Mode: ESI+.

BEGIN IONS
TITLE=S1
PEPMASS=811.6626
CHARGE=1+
184.063 100 C11H8N2O+•
185.008 3
627.540 8
628.545 10 C37H75NO4P+
751.587 51 C44H82NO6P+•
752.543 47
753.516 8
793.664 19
794.660 6
END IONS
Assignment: Probably SM 42:3;O2, C47H91N2O6P, as [M+H]+. This scan alone may not settle the call. Estimated probability 0.73. Observed at 22.0 min.

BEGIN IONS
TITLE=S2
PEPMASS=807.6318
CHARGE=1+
146.982 10 C2H5NaO4P+
584.577 2
602.588 2
624.569 100
748.562 39 C42H80NNaO6P+
807.635 4 precursor
END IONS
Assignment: A weak lead: SM 40:2;O2, C45H89N2O6P, [M+Na]+. Estimated probability 0.51. Observed at 22.2 min.

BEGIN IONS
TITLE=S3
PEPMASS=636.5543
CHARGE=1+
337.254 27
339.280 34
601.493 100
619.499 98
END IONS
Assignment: Best ion formula, uncertain: C39H74NO5+. This scan alone may not settle the call. Some main peaks are unassigned, so the spectrum may be mixed. Observed at 22.4 min.

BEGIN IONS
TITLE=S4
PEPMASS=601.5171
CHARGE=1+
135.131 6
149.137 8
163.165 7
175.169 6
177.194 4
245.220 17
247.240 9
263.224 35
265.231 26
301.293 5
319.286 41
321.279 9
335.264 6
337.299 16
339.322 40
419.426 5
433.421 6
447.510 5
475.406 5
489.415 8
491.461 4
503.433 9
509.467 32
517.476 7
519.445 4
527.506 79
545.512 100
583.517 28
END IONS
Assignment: Best ion formula, uncertain: C39H69O4+. This scan alone may not settle the call. Observed at 22.4 min.

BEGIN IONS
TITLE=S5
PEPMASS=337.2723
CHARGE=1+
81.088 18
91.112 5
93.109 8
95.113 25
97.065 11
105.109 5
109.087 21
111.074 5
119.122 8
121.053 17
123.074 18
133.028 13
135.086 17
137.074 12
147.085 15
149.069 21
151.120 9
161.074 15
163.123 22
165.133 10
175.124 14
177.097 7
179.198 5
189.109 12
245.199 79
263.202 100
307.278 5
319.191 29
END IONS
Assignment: Best ion formula, uncertain: C21H37O3+. This scan alone may not settle the call. Some main peaks are unassigned, so the spectrum may be mixed. Observed at 22.4 min.

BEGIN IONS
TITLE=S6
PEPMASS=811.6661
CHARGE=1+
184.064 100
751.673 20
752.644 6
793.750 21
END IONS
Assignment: Probably SM 42:3;O2, C47H91N2O6P, as [M+H]+. This scan alone may not settle the call. Estimated probability 0.77. Observed at 22.4 min.

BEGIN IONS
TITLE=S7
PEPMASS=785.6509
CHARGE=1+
184.025 100
724.617 4
725.582 46 C43H82O6P+
726.601 15
767.646 19
END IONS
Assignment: Probably SM 40:2;O2, C45H89N2O6P, as [M+H]+. This scan alone may not settle the call. Estimated probability 0.89. Observed at 22.4 min.

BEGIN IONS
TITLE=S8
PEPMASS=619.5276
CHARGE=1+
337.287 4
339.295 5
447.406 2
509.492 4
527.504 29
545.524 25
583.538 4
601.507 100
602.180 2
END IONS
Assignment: Reads as inorganic or metal-containing ion. Estimated probability 0.80. Observed at 22.4 min.

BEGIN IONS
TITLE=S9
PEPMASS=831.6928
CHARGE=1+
125.000 3
184.073 100 C5H15NO4P+
END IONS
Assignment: Best ion formula, uncertain: C47H96N2O7P+. Estimated probability 0.60. Observed at 22.4 min.

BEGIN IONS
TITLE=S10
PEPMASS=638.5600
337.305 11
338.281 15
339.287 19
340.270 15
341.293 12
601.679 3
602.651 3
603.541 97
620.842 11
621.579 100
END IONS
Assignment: Reads as inorganic or metal-containing ion. Estimated probability 0.80. Observed at 22.5 min.

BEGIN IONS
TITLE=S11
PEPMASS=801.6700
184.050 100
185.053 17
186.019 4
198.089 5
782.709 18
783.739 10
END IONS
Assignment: Best ion formula, uncertain: C46H92N2O6P+. The selected precursor is its M+2 isotope peak. Observed at 22.5 min.

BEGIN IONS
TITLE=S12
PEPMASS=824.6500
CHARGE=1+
184.059 100
510.424 2
640.798 3
641.638 5
763.666 9
764.644 63 C47H89O5P+•
765.605 47 C45H84NO6P+•
END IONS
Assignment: Best ion formula, uncertain: C48H91NO7P+. Class: Glycerophospholipids. This scan alone may not settle the call. Estimated probability 0.90. Observed at 22.5 min.

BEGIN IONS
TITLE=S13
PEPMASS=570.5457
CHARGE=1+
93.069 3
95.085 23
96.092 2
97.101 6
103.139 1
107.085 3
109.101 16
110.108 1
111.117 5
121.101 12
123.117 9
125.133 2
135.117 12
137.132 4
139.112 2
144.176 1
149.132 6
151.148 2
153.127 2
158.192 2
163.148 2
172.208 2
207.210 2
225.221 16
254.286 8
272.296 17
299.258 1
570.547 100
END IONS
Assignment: Small ions: 163.148 C12H19+, 153.127 C10H17O+, 151.148 C11H19+, 149.132 C11H17+, 139.112 C9H15O+, 137.132 C10H17+, 135.117 C10H15+, 125.133 C9H17+, 123.117 C9H15+, 121.101 C9H13+, 111.117 C8H15+, 109.101 C8H13+, 107.085 C8H11+, 97.101 C7H13+, 95.085 C7H11+, 93.069 C7H9+. Observed at 22.6 min.

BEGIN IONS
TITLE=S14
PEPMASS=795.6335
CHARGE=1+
146.982 17 C2H5NaO4P+
572.576 3
590.588 3
612.569 100
613.573 24
736.561 34 C41H80NNaO6P+
737.564 9
795.635 2 precursor
END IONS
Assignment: Ion C44H89N2NaO6P+, likely [M+Na]+ of C44H89N2O6P; structure open. Estimated probability 0.78. Observed at 22.6 min.

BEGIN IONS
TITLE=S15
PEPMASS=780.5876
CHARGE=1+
294.333 3
389.361 40 C23H49O4+
392.267 100
639.544 4 C39H76O4P+
762.613 14
END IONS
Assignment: Best ion formula, uncertain: C45H83NO7P+. This scan alone may not settle the call. Estimated probability 0.74. Observed at 22.6 min.

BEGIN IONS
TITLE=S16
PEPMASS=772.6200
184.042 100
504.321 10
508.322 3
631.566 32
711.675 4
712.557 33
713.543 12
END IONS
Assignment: Best ion formula, uncertain: C44H87NO7P+. This scan alone may not settle the call. Observed at 22.7 min.

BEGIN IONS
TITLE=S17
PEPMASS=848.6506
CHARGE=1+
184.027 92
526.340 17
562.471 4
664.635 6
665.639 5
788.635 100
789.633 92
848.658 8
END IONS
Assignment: Best ion formula, uncertain: C50H91NO7P+. This scan alone may not settle the call. Observed at 22.7 min.

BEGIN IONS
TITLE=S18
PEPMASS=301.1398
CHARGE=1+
83.041 8
96.082 3
104.925 3
108.102 2
110.933 5
137.130 8
138.127 19
171.065 7 C8H11O4+
191.037 4
208.221 4
226.155 100
227.250 17
241.002 4
245.088 15
257.198 8
259.072 11
283.194 25
283.988 2
END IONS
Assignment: Best ion formula, uncertain: C16H22NaO4+. This scan alone may not settle the call. Estimated probability 0.70. Observed at 22.7 min.
Chance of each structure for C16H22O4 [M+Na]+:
0.30 Dibutyl phthalate, CCCCOC(=O)c1ccccc1C(=O)OCCCC
0.70 not listed

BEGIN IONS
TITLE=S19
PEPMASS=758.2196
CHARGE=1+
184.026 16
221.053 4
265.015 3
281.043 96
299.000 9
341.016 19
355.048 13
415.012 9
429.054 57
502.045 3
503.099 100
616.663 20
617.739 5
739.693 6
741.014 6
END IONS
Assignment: Reads as siloxane background ion. This scan alone may not settle the call. Estimated probability 0.93. Observed at 22.8 min.

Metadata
Sample origin: Homo sapiens
Acquired on: LTQ Velos ETD
Preparation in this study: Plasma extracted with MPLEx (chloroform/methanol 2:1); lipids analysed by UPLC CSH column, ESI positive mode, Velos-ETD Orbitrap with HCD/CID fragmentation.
Material: blood plasma
Clinical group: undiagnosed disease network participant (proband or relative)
Method: LC-MS/MS lipidomics, positive mode
Title: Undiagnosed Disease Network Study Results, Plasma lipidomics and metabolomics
